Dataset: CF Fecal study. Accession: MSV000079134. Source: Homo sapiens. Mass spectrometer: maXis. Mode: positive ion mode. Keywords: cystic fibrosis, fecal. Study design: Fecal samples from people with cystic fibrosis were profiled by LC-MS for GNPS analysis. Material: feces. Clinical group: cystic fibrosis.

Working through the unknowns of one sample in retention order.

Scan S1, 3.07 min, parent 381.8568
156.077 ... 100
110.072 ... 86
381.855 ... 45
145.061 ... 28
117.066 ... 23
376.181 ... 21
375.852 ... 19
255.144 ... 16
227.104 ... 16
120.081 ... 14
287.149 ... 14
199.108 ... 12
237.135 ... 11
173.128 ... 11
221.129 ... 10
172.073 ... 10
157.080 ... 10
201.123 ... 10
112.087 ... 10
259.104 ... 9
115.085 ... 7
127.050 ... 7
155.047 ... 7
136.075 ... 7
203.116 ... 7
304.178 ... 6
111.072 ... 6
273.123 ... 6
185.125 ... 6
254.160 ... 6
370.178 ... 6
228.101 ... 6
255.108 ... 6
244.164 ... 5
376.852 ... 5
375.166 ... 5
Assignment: By mass alone: 127.050 C5H7N2O2+, 120.081 C8H10N+, 117.066 C4H9N2O2+.

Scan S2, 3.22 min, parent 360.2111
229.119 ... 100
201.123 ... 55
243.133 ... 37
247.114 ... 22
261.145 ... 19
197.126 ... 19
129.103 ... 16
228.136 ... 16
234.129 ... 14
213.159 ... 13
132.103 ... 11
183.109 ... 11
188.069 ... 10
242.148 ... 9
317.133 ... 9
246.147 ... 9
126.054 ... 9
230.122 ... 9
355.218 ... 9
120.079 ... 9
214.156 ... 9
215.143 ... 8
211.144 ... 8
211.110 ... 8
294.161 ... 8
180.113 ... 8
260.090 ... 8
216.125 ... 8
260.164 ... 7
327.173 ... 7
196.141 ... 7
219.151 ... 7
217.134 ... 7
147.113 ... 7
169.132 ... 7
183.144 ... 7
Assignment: By mass alone: 147.113 C6H15N2O2+, 132.103 C6H14NO2+, 129.103 C6H13N2O+.

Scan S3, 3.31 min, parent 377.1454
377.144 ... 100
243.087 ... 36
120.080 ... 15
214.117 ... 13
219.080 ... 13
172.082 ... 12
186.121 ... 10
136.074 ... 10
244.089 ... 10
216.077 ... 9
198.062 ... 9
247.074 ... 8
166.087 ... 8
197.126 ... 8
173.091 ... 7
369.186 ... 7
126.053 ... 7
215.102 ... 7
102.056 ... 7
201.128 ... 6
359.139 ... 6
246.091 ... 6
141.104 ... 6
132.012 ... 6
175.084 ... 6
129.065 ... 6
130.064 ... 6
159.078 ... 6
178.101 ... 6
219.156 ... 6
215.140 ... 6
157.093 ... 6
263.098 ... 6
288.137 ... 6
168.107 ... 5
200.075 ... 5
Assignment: [M+H]+ of C17H20N4O6; best candidate, uncertain: Riboflavin, Cc1cc2nc3c(=O)[nH]c(=O)nc-3n(CC(O)C(O)C(O)CO)c2cc1C.

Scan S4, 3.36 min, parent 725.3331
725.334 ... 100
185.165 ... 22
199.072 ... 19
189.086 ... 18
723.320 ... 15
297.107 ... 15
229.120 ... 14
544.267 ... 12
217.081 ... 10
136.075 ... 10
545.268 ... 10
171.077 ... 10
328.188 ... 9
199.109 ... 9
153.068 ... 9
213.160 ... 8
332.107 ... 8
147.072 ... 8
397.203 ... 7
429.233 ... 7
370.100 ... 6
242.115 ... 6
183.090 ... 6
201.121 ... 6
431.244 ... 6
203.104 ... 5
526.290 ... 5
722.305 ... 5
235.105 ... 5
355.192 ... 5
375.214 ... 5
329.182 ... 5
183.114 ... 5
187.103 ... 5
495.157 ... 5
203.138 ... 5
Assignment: Best ion formula, uncertain: C32H49N6O13+. Estimated probability 0.54.
Ranked candidates for C32H48N6O13 [M+H]+: 15% CC(C)CC(NC(=O)C(N)C(C)C)C(=O)NC(CC(=O)O)C(=O)NC(C(=O)NC(CC(=O)O)C(=O)NC(Cc1ccc(O)cc1)C(=O)O)C(C)O | 5% CC(C)C(NC(=O)C(CC(=O)O)NC(=O)C(NC(=O)C(N)C(C)O)C(C)C)C(=O)NC(CCC(=O)O)C(=O)NC(Cc1ccc(O)cc1)C(=O)O | 80% other
Peak formulas, by exact mass: 136.075 C8H10NO+ | 171.077 C7H11N2O3+ | 183.090 C9H13NO3+• | 183.114 C9H15N2O2+ | 185.165 C10H21N2O+ | 189.086 C7H13N2O4+ | 199.109 C9H15N2O3+ | 203.138 C9H19N2O3+ | 213.160 C11H21N2O2+ | 229.120 C11H13N6+ | 297.107 C13H17N2O6+ | 328.188 C15H26N3O5+ | 495.157 C17H27N4O13+ | 544.267 C28H38N3O8+ | 725.334 precursor

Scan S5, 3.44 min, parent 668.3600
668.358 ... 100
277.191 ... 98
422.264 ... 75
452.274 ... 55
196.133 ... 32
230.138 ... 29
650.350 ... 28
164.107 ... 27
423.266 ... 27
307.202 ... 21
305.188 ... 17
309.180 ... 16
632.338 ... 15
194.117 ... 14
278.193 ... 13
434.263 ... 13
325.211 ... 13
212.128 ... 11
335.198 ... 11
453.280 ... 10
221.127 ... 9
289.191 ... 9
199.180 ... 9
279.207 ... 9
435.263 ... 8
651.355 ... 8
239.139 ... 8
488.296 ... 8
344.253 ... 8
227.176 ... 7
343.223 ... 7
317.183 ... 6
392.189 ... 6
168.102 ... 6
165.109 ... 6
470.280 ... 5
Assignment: Losses from the precursor: H2O to 650.350, 2 H2O to 632.338. By mass alone: 164.107 C10H14NO+. Ranked ion formulas (unconfirmed): C31H59NO10PS+, score 0.24.

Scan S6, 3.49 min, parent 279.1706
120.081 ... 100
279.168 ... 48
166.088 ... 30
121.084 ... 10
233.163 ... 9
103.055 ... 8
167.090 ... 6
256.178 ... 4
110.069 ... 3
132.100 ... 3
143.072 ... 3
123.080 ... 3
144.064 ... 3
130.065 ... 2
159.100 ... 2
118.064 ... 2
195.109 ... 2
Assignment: Likely formula C15H22N2O3 ([M+H]+, ion C15H23N2O3+). Class: Carboxylic acids and derivatives. A better scan would help confirm this. Estimated probability 0.89.
Peak formulas, by exact mass: 103.055 C8H7+ | 120.081 C8H10N+ | 279.168 precursor

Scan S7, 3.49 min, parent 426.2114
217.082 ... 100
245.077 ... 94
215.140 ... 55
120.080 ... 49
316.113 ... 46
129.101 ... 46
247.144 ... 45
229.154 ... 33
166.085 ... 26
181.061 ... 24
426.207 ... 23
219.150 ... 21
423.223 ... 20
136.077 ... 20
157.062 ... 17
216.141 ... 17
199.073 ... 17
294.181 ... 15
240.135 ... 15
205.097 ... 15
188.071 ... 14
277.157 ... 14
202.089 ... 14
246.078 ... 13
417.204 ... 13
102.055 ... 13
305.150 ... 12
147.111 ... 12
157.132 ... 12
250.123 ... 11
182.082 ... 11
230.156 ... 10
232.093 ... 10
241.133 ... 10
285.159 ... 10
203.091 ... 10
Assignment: By mass alone: 120.080 C8H10N+, 102.055 C4H8NO2+. Often a marker: 120.080 (phenylalanine immonium); isomers are possible.

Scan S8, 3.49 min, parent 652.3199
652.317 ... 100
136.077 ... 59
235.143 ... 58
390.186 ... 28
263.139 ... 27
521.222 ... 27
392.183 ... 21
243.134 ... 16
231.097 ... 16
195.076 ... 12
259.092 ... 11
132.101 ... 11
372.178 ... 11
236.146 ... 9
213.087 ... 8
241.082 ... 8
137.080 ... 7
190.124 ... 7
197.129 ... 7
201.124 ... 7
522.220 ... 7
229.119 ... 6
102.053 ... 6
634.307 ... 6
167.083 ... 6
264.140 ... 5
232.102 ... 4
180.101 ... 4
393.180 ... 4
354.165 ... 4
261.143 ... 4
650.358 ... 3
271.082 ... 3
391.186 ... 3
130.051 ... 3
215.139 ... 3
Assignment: Likely formula C30H45N5O11 ([M+H]+, ion C30H46N5O11+). Estimated probability 0.98.
Ranked candidates for C30H45N5O11 [M+H]+: 11% CC(C)CC(NC(=O)C(CCC(=O)O)NC(=O)C(CCC(=O)O)NC(=O)C(NC(=O)C(N)Cc1ccc(O)cc1)C(C)C)C(=O)O (in silico) | 4% CCC(C)C(NC(=O)C(CCC(=O)O)NC(=O)C(CCC(=O)O)NC(=O)C(NC(=O)C(N)Cc1ccc(O)cc1)C(C)C)C(=O)O (in silico) | 85% other
Peak formulas, by exact mass: 130.051 C5H8NO3+ | 132.101 C6H14NO2+ | 136.077 C8H10NO+ | 180.101 C10H14NO2+ | 195.076 C9H11N2O3+ | 197.129 C10H17N2O2+ | 201.124 C9H17N2O3+ | 213.087 C9H13N2O4+ | 215.139 C10H19N2O3+ | 229.119 C10H17N2O4+ | 231.097 C9H15N2O5+ | 235.143 C13H19N2O2+ | 241.082 C10H13N2O5+ | 243.134 C11H19N2O4+ | 259.092 C10H15N2O6+ | 263.139 C14H19N2O3+ | 354.165 C16H24N3O6+ | 390.186 C16H28N3O8+ | 392.183 C19H26N3O6+ | 521.222 C24H33N4O9+ | 634.307 C30H44N5O10+ | 652.317 precursor

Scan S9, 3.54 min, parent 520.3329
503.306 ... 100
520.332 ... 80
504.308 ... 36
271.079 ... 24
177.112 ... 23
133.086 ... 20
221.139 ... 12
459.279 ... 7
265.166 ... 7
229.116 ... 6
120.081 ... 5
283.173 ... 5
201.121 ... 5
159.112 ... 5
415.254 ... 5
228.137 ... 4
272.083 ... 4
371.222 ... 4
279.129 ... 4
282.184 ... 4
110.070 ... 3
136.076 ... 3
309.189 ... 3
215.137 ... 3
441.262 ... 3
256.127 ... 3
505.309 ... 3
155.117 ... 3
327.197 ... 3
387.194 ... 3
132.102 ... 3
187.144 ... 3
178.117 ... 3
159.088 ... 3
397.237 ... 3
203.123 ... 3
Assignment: Likely undecaethylene glycol, OCCOCCOCCOCCOCCOCCOCCOCCOCCOCCOCCO (C22H46O12, [M+NH4]+). Class: Organooxygen compounds. Estimated probability 0.79.
Ranked candidates for C22H46O12 [M+NH4]+: 79% undecaethylene glycol, OCCOCCOCCOCCOCCOCCOCCOCCOCCOCCOCCO | 21% other
Peak formulas, by exact mass: 133.086 C6H13O3+ (*CCOCCOCCO) | 177.112 C8H17O4+ (*CCOCCOCCOCCO) | 221.139 C10H21O5+ (*CCOCCOCCOCCOCCO) | 228.137 C15H18NO+ | 265.166 C12H25O6+ (*CCOCCOCCOCCOCCOCCO) | 271.079 C12H15O7+ | 415.254 C18H39O10+ (*OCCOCCOCCOCCOCCOCCOCCOCCOCCO) | 459.279 C20H43O11+ (*OCCOCCOCCOCCOCCOCCOCCOCCOCCOCCO) | 503.306 C22H47O12+ | 520.332 precursor

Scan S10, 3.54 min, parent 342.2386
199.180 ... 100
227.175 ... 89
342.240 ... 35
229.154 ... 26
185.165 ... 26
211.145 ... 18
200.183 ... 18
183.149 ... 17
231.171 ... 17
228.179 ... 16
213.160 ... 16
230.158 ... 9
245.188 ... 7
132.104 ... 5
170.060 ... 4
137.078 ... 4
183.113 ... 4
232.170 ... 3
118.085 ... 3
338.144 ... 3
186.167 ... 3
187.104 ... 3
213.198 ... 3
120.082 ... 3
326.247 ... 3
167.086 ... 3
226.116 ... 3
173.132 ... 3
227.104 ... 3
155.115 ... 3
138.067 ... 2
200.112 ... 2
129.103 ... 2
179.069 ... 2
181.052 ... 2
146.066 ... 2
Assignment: Likely formula C17H31N3O4 ([M+H]+, ion C17H32N3O4+). Class: Carboxylic acids and derivatives. Estimated probability 0.81.
Ranked candidates for C17H31N3O4 [M+H]+: 7% Leu-Leu-Pro, CC(C)CC(N)C(=O)NC(CC(C)C)C(=O)N1CCCC1C(=O)O | 7% Ile-Leu-Pro, CCC(C)C(N)C(=O)NC(CC(C)C)C(=O)N1CCCC1C(=O)O | 4% Ile-Ile-Pro, CCC(C)C(N)C(=O)NC(C(=O)N1CCCC1C(=O)O)C(C)CC | 4% Leu-Ile-Pro, CCC(C)C(NC(=O)C(N)CC(C)C)C(=O)N1CCCC1C(=O)O | 78% other
Peak formulas, by exact mass: 183.149 C10H19N2O+ | 185.165 C10H21N2O+ | 199.180 C11H23N2O+ | 211.145 C11H19N2O2+ | 213.160 C11H21N2O2+ | 227.175 C12H23N2O2+ | 229.154 C11H21N2O3+ | 231.171 C11H23N2O3+ | 342.240 precursor

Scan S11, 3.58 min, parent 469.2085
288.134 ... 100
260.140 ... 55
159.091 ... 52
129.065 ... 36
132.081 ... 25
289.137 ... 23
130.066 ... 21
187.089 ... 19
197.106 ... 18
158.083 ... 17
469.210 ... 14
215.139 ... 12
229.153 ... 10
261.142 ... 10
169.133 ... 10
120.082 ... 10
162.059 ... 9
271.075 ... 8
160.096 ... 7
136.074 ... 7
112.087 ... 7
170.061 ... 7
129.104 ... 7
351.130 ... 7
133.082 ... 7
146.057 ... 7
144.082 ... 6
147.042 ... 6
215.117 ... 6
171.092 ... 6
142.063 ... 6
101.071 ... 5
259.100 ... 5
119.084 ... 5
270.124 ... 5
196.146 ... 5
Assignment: Tentatively CC(O)C(N)C(=O)NC(Cc1c[nH]c2ccccc12)C(=O)NC(Cc1ccc(O)cc1)C(=O)O or a related isomer (C24H28N4O6, [M+H]+). Class: Polypeptides. Estimated probability 0.65.
Ranked candidates for C24H28N4O6 [M+H]+: 65% CC(O)C(N)C(=O)NC(Cc1c[nH]c2ccccc12)C(=O)NC(Cc1ccc(O)cc1)C(=O)O | 35% other
Peak formulas, by exact mass: 101.071 C4H9N2O+ | 112.087 C5H10N3+ | 129.065 C5H9N2O2+ | 130.066 C9H8N+ | 132.081 C9H10N+ | 146.057 C4H8N3O3+ | 158.083 C10H10N2+• | 159.091 C10H11N2+ | 169.133 C9H17N2O+ | 170.061 C11H8NO+ | 171.092 C11H11N2+ | 197.106 C13H13N2+ | 215.117 C13H15N2O+ | 215.139 C10H19N2O3+ | 229.153 C11H21N2O3+ | 260.140 C14H18N3O2+ | 270.124 C15H16N3O2+ | 288.134 C15H18N3O3+ | 351.130 C15H19N4O6+ | 469.210 precursor

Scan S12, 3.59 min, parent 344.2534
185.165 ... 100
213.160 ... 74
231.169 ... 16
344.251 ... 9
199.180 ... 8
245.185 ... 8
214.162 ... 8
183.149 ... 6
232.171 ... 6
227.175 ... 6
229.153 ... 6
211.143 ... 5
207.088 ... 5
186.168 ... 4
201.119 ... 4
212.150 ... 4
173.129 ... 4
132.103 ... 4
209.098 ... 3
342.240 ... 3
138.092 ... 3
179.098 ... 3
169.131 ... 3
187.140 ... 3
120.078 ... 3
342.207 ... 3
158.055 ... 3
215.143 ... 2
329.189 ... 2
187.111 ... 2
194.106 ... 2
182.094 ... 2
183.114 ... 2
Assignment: Tentatively Ile-Val-Leu, CCC(C)C(N)C(=O)NC(C(=O)NC(CC(C)C)C(=O)O)C(C)C or a related isomer (C17H33N3O4, [M+H]+). Class: Polypeptides. Estimated probability 0.50.
Peak formulas, by exact mass: 183.149 C10H19N2O+ | 185.165 C10H21N2O+ | 199.180 C11H23N2O+ | 213.160 C11H21N2O2+ | 227.175 C12H23N2O2+ | 229.153 C11H21N2O3+ | 231.169 C11H23N2O3+ | 245.185 C12H25N2O3+ | 344.251 precursor

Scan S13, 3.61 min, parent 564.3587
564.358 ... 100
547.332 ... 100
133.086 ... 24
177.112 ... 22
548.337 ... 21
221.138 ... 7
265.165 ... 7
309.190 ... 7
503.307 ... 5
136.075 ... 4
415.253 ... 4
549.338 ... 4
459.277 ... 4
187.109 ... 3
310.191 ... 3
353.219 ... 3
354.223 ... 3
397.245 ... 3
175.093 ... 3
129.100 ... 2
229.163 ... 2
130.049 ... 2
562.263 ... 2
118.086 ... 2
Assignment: Likely dodecaethylene glycol, OCCOCCOCCOCCOCCOCCOCCOCCOCCOCCOCCOCCO (C24H50O13, [M+NH4]+). Class: Organooxygen compounds. Estimated probability 0.79.
Ranked candidates for C24H50O13 [M+NH4]+: 79% dodecaethylene glycol, OCCOCCOCCOCCOCCOCCOCCOCCOCCOCCOCCOCCO | 21% other
Peak formulas, by exact mass: 133.086 C6H13O3+ (*CCOCCOCCO) | 177.112 C8H17O4+ (*CCOCCOCCOCCO) | 221.138 C10H21O5+ (*CCOCCOCCOCCOCCO) | 265.165 C12H25O6+ (*CCOCCOCCOCCOCCOCCO) | 309.190 C14H29O7+ (*CCOCCOCCOCCOCCOCCOCCO) | 503.307 C22H47O12+ (*OCCOCCOCCOCCOCCOCCOCCOCCOCCOCCOCCO) | 547.332 C24H51O13+ | 564.358 precursor

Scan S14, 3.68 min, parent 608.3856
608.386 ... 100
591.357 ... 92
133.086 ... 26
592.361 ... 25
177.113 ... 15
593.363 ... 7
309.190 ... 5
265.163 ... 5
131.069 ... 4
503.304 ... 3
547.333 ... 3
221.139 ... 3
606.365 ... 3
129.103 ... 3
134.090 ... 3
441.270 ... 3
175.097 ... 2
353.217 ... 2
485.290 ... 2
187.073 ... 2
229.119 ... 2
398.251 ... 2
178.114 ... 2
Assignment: Likely HO-PEG13-OH, OCCOCCOCCOCCOCCOCCOCCOCCOCCOCCOCCOCCOCCO (C26H54O14, [M+NH4]+). Estimated probability 0.73.
Ranked candidates for C26H54O14 [M+NH4]+: 73% HO-PEG13-OH, OCCOCCOCCOCCOCCOCCOCCOCCOCCOCCOCCOCCOCCO | 27% other
Peak formulas, by exact mass: 133.086 C6H13O3+ (*CCOCCOCCO) | 177.113 C8H17O4+ (*CCOCCOCCOCCO) | 265.163 C12H25O6+ (*CCOCCOCCOCCOCCOCCO) | 309.190 C14H29O7+ (*CCOCCOCCOCCOCCOCCOCCO) | 591.357 C26H55O14+ | 608.386 precursor

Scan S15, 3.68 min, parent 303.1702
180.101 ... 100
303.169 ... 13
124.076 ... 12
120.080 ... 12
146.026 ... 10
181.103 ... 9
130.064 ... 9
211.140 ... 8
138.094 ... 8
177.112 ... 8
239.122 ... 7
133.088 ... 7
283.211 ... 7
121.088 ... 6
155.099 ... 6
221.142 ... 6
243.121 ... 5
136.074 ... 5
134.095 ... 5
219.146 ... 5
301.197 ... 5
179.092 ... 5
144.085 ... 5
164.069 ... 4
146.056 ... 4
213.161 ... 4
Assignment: Likely formula C17H22N2O3 ([M+H]+, ion C17H23N2O3+). Estimated probability 0.80.
Peak formulas, by exact mass: 124.076 C7H10NO+ | 130.064 C9H8N+ | 180.101 C10H14NO2+ | 303.169 precursor

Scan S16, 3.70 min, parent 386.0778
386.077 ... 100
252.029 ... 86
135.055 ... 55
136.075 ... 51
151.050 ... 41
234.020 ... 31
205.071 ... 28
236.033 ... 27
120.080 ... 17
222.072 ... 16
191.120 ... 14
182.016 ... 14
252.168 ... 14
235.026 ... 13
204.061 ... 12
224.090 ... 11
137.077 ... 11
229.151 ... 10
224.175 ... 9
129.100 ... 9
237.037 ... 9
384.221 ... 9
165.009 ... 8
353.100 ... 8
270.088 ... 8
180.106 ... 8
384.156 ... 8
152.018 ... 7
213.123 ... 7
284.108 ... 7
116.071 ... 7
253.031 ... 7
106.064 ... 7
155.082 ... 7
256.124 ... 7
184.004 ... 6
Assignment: [M+H]+ of C16H14F3N3O3S; best candidate, uncertain: Cc1c(OCC(F)(F)F)ccnc1CS(=O)c1nc2ccc(O)cc2[nH]1. Class: Benzimidazoles. Estimated probability 0.64.
Ranked candidates for C16H14F3N3O3S [M+H]+: 64% Cc1c(OCC(F)(F)F)ccnc1CS(=O)c1nc2ccc(O)cc2[nH]1 | 36% other
Peak formulas, by exact mass: 116.071 C5H10NO2+ | 120.080 C8H10N+ | 135.055 C7H7N2O+ | 136.075 C8H10NO+ | 151.050 C7H7N2O2+ | 152.018 C4H7FNO2S+ | 184.004 C5H5F3NOS+ | 205.071 C9H10F3NO+• | 256.124 C15H15FN3+ | 386.077 precursor
